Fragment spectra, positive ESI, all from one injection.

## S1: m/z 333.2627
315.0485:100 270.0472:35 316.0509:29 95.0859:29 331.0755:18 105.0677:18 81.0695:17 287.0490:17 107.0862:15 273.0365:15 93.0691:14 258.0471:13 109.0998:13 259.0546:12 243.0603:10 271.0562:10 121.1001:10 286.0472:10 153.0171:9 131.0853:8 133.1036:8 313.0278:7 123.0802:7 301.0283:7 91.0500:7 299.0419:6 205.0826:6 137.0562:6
Tentative composition C18H37O5+. This scan alone may not settle the call. Much of the strong signal is not assigned to this ion. It comes off at 4.8 min.

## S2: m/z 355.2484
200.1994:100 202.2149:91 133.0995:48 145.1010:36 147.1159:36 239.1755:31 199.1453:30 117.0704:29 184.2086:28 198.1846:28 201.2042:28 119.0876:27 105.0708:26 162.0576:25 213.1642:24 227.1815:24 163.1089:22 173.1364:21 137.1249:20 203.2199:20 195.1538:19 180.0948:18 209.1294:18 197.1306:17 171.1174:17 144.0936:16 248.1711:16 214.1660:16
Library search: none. Formula: undetermined. Small ions: 171.1174 C13H15+, 145.1010 C11H13+, 117.0704 C9H9+, 105.0708 C8H9+. It comes off at 4.8 min.

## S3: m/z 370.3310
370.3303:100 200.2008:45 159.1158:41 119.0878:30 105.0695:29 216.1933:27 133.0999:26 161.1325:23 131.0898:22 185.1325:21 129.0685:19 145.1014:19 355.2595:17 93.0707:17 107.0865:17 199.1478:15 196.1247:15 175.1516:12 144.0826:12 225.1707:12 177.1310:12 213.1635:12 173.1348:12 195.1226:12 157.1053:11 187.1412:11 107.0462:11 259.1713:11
Tentative composition C22H44NO3+. This scan alone may not settle the call. It comes off at 4.8 min.

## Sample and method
Organism: Mus musculus
Acquired on: maXis 4G
Preparation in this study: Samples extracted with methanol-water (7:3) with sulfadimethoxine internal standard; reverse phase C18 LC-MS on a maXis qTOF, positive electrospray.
Material: feces
Extract: methanol-water (7:3)
Treatment: glycocholic acid gavage
Study: Bile acids gavage experiment
